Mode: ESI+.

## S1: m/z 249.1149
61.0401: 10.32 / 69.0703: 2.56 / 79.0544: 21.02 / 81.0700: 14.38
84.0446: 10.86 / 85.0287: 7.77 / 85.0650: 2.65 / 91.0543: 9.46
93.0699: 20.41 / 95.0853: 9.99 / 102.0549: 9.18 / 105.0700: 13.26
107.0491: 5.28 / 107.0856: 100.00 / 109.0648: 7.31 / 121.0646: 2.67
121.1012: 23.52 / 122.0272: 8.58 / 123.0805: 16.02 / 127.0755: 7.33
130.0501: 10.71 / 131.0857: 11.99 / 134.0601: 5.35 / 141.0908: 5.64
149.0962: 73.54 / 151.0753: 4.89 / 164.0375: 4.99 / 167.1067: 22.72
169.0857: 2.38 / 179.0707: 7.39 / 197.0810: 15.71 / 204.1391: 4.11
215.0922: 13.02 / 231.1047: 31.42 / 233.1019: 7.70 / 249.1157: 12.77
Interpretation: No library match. Formula: undetermined. Neutral losses: H2O to 231.1047. Small ions: 131.0857 C10H11+, 127.0755 C7H11O2+, 121.1012 C9H13+, 107.0856 C8H11+, 105.0700 C8H9+, 95.0853 C7H11+, 93.0699 C7H9+, 91.0543 C7H7+, 85.0287 C4H5O2+, 81.0700 C6H9+, 79.0544 C6H7+. RT 118 s.

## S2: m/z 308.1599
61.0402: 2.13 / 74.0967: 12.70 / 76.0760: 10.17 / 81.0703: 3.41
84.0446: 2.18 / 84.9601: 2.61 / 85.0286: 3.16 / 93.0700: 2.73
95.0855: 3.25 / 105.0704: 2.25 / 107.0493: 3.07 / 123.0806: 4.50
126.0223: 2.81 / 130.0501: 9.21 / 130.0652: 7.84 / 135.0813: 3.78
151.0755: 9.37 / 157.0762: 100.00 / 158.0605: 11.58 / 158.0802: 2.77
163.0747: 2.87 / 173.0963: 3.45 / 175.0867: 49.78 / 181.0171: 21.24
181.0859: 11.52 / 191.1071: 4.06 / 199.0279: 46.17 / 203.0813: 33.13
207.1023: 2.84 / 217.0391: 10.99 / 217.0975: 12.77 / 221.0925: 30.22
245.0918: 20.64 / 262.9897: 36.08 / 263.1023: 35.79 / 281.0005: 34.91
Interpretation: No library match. Formula: undetermined. Neutral losses: C2H7N to 263.1023, C3H9NO2 to 217.0975. Small ions: 157.0762 C10H9N2+, 130.0652 C9H8N+, 130.0501 C5H8NO3+, 76.0760 C3H10NO+, 74.0967 C4H12N+. RT 118 s.

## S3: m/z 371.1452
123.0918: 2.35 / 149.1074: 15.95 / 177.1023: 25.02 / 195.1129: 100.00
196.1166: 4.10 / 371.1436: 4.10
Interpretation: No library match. Ranked ion formulas (unconfirmed): C16H23N2O8+ (score 0.34, explains 85%). Neutral losses: C6H8O6 to 195.1129. Small ions: 149.1074 C9H13N2+. RT 119 s.

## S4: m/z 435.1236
61.0401: 56.69 / 70.0653: 8.50 [C4H8N+] / 82.9818: 5.15 / 131.0470: 11.93 [C7H8NaO+]
142.0473: 100.00 [C4H9NNaO3+] / 151.0757: 5.84 [C9H11O2+] / 151.9524: 6.54 / 158.0437: 65.58 [C5H5N5Na+]
159.0802: 7.88 [C11H11O+] / 161.0957: 8.13 [C11H13O+] / 161.1327: 9.59 / 168.0267: 9.28 [C5H7NNaO4+]
177.0918: 7.98 [C11H13O2+] / 179.1073: 6.97 [C11H15O2+] / 187.0755: 9.08 / 188.0699: 19.65 [C11H10NO2+]
189.0912: 30.79 / 189.1282: 5.44 / 189.7856: 6.35 / 205.0853: 9.63
207.1013: 10.42 / 211.0044: 11.63 / 223.0966: 25.22 / 224.1003: 6.96
225.1120: 24.37 / 236.0254: 6.71 / 290.0846: 45.04 / 306.0286: 6.73
312.0616: 6.32 / 316.0658: 32.03 [C11H11N5NaO5+]
Interpretation: [M+Na]+ of C15H20N6O8, probably N6-Threonylcarbamoyladenosine, CC(O)C(NC(=O)Nc1ncnc2c1ncn2C1OC(CO)C(O)C1O)C(=O)O. RT 119 s.
Candidates for C15H20N6O8 [M+Na]+, with the chance of each: N6-Threonylcarbamoyladenosine, CC(O)C(NC(=O)Nc1ncnc2c1ncn2C1OC(CO)C(O)C1O)C(=O)O, p=0.71; not listed, p=0.29

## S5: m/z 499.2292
60.0812: 26.56 [C3H10N+] / 85.0285: 67.48 [C4H5O2+] / 86.9024: 5.52 / 94.0650: 8.25 [C6H8N+]
120.0443: 23.49 [C7H6NO+] / 130.0651: 11.60 [C9H8N+] / 144.1024: 10.66 [C7H14NO2+] / 148.0754: 10.17 [C9H10NO+]
158.0600: 12.93 [C10H8NO+] / 161.0705: 5.73 [C9H9N2O+] / 172.0761: 11.01 [C11H10NO+] / 176.0707: 10.85 [C10H10NO2+]
186.0551: 12.16 [C11H8NO2+] / 188.0699: 6.55 [C11H10NO2+] / 200.0714: 14.54 [C12H10NO2+] / 218.0813: 11.63 [C12H12NO3+]
245.7695: 5.89 / 256.0988: 6.24 / 271.0954: 8.65 [C16H15O4+] / 289.0659: 6.32 [C10H13N2O8+]
356.1158: 6.68 / 379.1864: 84.72 [C19H27N2O6+] / 425.2908: 6.74 / 443.1975: 6.95
499.2295: 100.00 [precursor]
Interpretation: Likely formula C23H34N2O10 ([M+H]+, ion C23H35N2O10+). RT 119 s.
Candidates for C23H34N2O10 [M+H]+, with the chance of each: C[N+](C)(C)CC(CC(=O)[O-])OC(=O)CCC(=O)c1ccccc1NC1OC(CO)C(O)C(O)C1O (in silico), p=0.15; not listed, p=0.85

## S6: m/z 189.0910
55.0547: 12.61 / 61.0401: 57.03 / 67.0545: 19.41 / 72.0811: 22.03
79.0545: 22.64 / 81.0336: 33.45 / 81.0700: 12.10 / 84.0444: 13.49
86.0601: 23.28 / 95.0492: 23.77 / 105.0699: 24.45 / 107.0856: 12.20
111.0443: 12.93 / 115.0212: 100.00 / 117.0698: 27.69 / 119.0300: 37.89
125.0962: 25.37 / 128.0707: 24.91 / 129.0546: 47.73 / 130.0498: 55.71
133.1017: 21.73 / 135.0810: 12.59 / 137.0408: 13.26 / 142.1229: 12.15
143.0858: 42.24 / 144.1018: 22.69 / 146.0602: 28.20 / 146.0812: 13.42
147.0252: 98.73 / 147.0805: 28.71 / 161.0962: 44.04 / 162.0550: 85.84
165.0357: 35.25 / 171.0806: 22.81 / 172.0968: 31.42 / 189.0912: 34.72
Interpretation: The ion is C12H13O2+. This scan alone may not settle the call. Some main peaks are unassigned, so the spectrum may be mixed. RT 120 s.

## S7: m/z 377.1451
70.0290: 7.81 [C3H4NO+] / 70.0655: 2.18 / 85.0288: 3.44 / 85.0398: 4.53 [C3H5N2O+]
88.0393: 3.67 / 114.0662: 15.25 [C4H8N3O+] / 127.0500: 11.94 [C5H7N2O2+] / 130.0650: 13.32 [C9H8N+]
132.0807: 8.20 [C9H10N+] / 144.1020: 4.34 [C7H14NO2+] / 145.0609: 10.69 [C5H9N2O3+] / 146.0599: 11.35 [C9H8NO+]
159.0918: 48.22 [C10H11N2+] / 173.0556: 5.66 [C6H9N2O4+] / 185.0806: 4.28 [C9H13O4+] / 187.0871: 3.74
188.0707: 100.00 [C11H10NO2+] / 189.0737: 6.67 / 201.1245: 5.41 / 205.0974: 39.99 [C11H13N2O2+]
216.1131: 5.27 [C12H14N3O+] / 243.0772: 2.11 / 262.1181: 8.45 [C13H16N3O3+] / 295.1178: 6.44
313.1298: 12.96 [C16H17N4O3+ loss of CH2O2 + H2O] / 341.1229: 4.24 [C17H17N4O4+ loss of 2 H2O] / 359.1335: 3.61 / 377.1454: 3.67 [precursor]
Interpretation: [M+H]+ of C17H20N4O6; probably NC(CC(=O)O)C(=O)NCC(=O)NC(Cc1c[nH]c2ccccc12)C(=O)O or a near isomer. RT 121 s.
Candidates for C17H20N4O6 [M+H]+, with the chance of each: NC(CC(=O)O)C(=O)NCC(=O)NC(Cc1c[nH]c2ccccc12)C(=O)O, p=0.74; not listed, p=0.26

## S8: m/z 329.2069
60.0812: 2.91 / 85.0285: 4.99 [C4H5O2+] / 86.0965: 4.99 [C5H12N+] / 140.1068: 2.46
144.1019: 3.24 / 162.1125: 16.81 [C7H16NO3+] / 168.1019: 100.00 [C9H14NO2+] / 169.1054: 4.48
186.1124: 19.98 [C9H16NO3+] / 270.1332: 9.42 [C13H20NO5+ loss of C3H9N] / 329.2068: 63.33 [precursor]
Interpretation: Likely formula C16H28N2O5 ([M+H]+, ion C16H29N2O5+). RT 121 s.
Candidates for C16H28N2O5 [M+H]+, with the chance of each: C[N+](C)(C)CC(CC(=O)[O-])OC(=O)CCC(=O)N1CCCCC1 (in silico), p=0.18; not listed, p=0.82

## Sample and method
Organism: Homo sapiens
Mass spectrometer: Q Exactive
Method: C18 RP-UHPLC, positive mode, Q Exactive
Material: urine
Dataset: IIN - Seed Urine Data
Accession: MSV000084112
